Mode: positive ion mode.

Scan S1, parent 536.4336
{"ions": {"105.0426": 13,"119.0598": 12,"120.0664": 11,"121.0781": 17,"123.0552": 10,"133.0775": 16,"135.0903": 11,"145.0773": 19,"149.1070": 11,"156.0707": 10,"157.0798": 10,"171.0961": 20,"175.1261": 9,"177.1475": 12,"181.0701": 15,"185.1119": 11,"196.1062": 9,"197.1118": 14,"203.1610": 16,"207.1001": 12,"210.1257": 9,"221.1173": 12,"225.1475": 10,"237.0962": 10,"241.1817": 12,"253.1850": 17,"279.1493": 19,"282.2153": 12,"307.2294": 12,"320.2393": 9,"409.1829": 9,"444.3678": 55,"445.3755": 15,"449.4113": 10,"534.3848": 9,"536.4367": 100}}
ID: By mass alone: 149.1070 C9H13N2+, 119.0598 C7H7N2+. No formula scored well. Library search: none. It comes off at 9.0 min.

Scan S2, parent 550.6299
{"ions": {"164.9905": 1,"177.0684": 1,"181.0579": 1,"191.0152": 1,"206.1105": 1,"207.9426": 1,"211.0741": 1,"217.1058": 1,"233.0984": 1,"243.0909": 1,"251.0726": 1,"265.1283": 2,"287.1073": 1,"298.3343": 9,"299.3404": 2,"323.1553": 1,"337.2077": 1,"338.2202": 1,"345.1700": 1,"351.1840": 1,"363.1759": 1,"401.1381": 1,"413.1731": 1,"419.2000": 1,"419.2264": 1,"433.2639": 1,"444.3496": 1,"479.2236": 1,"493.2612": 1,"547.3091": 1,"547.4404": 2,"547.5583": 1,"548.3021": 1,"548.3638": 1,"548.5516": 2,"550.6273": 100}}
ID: Ion formula probably C38H80N+. A better scan would help confirm this. It comes off at 10.3 min.

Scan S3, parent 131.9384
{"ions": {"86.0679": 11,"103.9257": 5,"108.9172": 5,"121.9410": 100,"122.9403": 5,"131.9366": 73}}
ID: Likely inorganic or metal-containing ion. Confidence 0.80. It comes off at 9.8 min.

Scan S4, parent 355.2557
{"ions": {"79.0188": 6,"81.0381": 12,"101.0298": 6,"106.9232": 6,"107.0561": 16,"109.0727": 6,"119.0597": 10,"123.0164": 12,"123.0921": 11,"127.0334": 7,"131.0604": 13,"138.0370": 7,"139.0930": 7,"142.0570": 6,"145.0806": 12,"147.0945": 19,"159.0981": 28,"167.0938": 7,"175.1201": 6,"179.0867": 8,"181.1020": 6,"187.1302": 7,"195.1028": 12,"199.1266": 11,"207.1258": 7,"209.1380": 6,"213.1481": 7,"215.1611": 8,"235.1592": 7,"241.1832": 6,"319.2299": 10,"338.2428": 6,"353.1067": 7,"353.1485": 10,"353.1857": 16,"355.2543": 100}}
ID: By mass alone: 131.0604 C8H7N2+, 123.0921 C7H11N2+, 119.0597 C7H7N2+. No formula scored well. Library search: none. It comes off at 9.1 min.

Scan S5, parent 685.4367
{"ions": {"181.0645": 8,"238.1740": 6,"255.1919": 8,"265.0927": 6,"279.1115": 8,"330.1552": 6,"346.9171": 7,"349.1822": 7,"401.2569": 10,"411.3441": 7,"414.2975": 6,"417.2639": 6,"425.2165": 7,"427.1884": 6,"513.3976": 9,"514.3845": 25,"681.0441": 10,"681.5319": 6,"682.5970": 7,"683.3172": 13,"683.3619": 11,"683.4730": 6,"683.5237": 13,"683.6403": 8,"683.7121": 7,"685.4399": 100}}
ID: Ion formula probably C42H63NaO4P+. Another ion of the same compound would help confirm this. It comes off at 9.9 min.

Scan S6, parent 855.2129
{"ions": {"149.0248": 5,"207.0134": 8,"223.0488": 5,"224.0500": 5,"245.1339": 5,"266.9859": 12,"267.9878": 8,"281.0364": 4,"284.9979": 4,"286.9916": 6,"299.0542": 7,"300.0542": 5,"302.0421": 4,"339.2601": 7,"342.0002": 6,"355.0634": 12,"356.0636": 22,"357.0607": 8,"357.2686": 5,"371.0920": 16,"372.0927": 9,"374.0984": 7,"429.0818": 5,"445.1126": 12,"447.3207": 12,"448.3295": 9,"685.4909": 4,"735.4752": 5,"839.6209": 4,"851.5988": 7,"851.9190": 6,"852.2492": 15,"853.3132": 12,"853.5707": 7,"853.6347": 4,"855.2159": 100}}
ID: Ion formula probably C42H40NaO18+. A better scan would help confirm this. It comes off at 9.3 min.

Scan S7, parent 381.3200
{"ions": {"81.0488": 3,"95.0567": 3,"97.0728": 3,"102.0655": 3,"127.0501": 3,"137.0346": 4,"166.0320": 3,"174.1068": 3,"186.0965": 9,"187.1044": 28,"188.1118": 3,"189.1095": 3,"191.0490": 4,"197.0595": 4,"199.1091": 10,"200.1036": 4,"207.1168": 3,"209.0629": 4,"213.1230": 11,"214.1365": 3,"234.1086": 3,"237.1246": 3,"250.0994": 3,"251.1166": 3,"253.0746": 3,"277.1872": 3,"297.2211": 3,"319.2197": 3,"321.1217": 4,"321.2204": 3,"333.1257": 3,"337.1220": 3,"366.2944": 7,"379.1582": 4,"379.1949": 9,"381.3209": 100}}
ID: By mass alone: 127.0501 C5H7N2O2+, 102.0655 C3H8N3O+. No formula scored well. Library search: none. It comes off at 9.0 min.

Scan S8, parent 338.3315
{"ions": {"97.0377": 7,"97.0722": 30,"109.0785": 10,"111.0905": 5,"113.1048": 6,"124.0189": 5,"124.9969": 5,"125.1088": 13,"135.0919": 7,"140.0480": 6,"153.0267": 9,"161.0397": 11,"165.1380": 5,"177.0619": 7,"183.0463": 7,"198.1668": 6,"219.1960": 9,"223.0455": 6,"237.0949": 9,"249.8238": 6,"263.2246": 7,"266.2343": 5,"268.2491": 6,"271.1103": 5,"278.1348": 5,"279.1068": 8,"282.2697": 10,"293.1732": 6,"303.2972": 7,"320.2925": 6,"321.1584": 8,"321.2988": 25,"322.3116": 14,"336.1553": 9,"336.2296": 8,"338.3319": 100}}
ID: By mass alone: 135.0919 C8H11N2+. No formula scored well. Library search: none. It comes off at 10.3 min.

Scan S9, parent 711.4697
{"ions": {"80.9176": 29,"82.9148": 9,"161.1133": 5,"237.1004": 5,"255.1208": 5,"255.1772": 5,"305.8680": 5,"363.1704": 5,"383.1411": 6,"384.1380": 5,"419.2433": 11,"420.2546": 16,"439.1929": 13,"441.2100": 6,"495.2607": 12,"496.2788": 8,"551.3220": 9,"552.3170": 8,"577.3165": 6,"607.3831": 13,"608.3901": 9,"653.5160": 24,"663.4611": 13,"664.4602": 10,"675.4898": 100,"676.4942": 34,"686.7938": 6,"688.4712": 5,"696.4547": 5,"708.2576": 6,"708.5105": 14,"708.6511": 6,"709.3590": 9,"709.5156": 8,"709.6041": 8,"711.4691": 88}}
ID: Neutral losses: HCl to 675.4898, CH4S to 663.4611. No formula scored well. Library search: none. It comes off at 10.0 min.

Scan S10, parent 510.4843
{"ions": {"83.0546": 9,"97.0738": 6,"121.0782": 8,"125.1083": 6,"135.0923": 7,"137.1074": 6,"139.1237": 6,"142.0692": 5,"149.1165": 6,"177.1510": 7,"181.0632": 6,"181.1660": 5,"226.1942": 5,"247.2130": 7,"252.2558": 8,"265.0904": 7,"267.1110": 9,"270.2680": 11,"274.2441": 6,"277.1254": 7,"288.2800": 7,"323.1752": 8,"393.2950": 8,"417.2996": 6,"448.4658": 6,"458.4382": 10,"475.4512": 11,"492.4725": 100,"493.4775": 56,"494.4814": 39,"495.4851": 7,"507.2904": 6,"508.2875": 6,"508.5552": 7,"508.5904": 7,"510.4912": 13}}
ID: Neutral losses: H2O to 492.4725. By mass alone: 149.1165 C7H17O3+, 139.1237 C8H15N2+, 137.1074 C8H13N2+. No formula scored well. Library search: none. It comes off at 9.3 min.

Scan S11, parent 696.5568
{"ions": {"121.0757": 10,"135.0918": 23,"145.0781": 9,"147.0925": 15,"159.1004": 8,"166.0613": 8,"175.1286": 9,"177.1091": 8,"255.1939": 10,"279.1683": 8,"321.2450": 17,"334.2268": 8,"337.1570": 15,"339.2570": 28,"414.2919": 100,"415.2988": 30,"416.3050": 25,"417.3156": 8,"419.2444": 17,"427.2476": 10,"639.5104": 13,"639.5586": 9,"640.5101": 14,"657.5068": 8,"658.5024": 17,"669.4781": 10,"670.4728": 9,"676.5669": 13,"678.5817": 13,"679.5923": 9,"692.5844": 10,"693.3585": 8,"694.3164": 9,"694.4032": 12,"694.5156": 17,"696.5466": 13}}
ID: By mass alone: 135.0918 C8H11N2+, 121.0757 C7H9N2+. No formula scored well. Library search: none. It comes off at 9.5 min.

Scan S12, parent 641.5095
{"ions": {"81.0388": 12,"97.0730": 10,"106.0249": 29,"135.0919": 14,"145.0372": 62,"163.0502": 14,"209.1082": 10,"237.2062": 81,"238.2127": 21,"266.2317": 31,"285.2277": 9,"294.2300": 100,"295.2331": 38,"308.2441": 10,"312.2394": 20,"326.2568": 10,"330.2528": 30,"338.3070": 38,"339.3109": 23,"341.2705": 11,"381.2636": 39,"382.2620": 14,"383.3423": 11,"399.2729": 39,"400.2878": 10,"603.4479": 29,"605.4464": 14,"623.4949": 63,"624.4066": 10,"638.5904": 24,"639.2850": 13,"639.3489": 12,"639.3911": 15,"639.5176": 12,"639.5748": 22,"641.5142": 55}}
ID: Neutral losses: H2O to 623.4949. By mass alone: 135.0919 C8H11N2+. No formula scored well. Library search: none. It comes off at 9.1 min.

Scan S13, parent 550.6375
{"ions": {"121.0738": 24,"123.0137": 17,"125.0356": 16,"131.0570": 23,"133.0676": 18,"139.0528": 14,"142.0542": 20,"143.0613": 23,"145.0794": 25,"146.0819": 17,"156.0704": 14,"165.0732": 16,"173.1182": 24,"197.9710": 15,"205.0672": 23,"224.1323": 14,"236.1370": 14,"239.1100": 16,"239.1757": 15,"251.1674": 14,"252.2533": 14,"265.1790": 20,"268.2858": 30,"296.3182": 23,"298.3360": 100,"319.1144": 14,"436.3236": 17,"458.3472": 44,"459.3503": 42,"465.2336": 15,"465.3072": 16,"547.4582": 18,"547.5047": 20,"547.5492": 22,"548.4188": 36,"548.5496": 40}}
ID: By mass alone: 173.1182 C9H17O3+, 146.0819 C6H12NO3+. No formula scored well. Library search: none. It comes off at 9.1 min.

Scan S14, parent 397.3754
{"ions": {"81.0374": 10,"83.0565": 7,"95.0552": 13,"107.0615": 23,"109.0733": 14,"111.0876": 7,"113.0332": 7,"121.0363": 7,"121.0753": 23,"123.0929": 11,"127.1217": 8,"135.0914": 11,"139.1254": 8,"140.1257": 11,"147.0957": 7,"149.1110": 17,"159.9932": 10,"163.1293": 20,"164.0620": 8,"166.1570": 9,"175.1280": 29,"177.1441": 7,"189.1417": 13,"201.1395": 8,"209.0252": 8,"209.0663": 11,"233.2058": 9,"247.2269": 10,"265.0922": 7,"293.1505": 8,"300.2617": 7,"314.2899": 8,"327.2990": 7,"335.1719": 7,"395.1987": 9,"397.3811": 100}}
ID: By mass alone: 135.0914 C8H11N2+, 121.0753 C7H9N2+. No formula scored well. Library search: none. It comes off at 9.7 min.

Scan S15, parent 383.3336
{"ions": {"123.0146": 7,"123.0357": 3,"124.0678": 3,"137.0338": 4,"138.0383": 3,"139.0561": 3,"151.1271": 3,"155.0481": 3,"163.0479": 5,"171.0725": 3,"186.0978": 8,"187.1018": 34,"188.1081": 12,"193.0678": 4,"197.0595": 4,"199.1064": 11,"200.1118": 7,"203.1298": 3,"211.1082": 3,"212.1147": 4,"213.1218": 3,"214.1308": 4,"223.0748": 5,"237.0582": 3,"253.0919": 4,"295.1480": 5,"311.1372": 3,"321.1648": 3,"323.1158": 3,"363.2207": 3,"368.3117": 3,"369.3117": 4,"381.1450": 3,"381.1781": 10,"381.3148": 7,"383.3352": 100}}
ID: No formula scored well. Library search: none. It comes off at 9.5 min.

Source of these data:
Species: Homo sapiens
MS platform: maXis
Material: feces on swab
Treatment: storage in 95% ethanol
Title: 20200205 FecalKit LCMS Evaluation
Accession: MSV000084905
